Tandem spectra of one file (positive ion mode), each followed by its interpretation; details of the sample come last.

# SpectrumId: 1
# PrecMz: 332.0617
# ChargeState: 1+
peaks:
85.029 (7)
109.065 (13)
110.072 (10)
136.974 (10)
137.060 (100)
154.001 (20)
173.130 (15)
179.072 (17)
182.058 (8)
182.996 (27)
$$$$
Small ions: 109.065 C7H9O+, 85.029 C4H5O2+. Eluted at 122 s.

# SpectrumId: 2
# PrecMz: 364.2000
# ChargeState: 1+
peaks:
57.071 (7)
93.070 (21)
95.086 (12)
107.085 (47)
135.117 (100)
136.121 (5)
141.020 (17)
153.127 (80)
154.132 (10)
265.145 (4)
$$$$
Small ions: 135.117 C10H15+, 107.085 C8H11+, 95.086 C7H11+, 93.070 C7H9+, 57.071 C4H9+. Formula candidates: C22H26N3O2+, score 0.10. Eluted at 159 s.

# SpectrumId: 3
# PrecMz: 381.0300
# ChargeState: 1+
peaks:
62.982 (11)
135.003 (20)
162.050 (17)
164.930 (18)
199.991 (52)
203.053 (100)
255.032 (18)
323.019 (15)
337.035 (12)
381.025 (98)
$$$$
Formula candidates: C11H8F3N4O8+, score 0.08. Eluted at 19 s.

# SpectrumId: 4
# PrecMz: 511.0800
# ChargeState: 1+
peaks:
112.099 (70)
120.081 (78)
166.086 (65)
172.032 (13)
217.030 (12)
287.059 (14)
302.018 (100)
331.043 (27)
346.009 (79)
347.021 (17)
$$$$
Small ions: 120.081 C8H10N+. Possible markers: 120.081 (phenylalanine immonium). Eluted at 29 s.

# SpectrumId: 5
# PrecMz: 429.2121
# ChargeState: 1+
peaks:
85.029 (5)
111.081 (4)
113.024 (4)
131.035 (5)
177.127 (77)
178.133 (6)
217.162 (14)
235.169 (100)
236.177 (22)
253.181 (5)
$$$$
Tentative composition C21H33O9+. Eluted at 140 s.
Peak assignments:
  253.181 C15H25O3+
  236.177 C15H24O2+•
  235.169 C15H23O2+
  177.127 C12H17O+
  131.035 C5H7O4+
  111.081 C7H11O+
  85.029 C4H5O2+

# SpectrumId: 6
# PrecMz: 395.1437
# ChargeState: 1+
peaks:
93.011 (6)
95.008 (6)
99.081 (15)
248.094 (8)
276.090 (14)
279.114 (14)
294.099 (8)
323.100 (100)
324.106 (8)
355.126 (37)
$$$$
Small ions: 99.081 C6H11O+. Formula candidates: C18H23N2O8+, score 0.38. Eluted at 174 s.

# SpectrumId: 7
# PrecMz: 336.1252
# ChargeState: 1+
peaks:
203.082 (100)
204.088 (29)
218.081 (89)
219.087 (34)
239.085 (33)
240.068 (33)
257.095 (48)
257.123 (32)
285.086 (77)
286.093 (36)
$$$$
Likely calcium adduct ion: CaC11H26N3O4S+. Eluted at 172 s.

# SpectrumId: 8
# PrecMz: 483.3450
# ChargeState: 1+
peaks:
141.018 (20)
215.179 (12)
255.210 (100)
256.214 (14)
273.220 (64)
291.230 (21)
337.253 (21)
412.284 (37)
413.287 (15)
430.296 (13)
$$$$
Tentative composition C26H47N2O6+. Eluted at 231 s.
Peak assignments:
  430.296 C26H40NO4+
  412.284 C26H38NO3+
  337.253 C24H33O+
  291.230 C19H31O2+
  273.220 C19H29O+
  255.210 C19H27+
  215.179 C16H23+
  141.018 C6H5O4+

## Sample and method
Species: Homo sapiens
MS platform: Q Exactive
Preparation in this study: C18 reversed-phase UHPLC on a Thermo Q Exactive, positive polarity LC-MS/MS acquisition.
Material: blood plasma
Method: C18 RP-UHPLC, positive mode, Q Exactive
Study: ONR HumanStudy
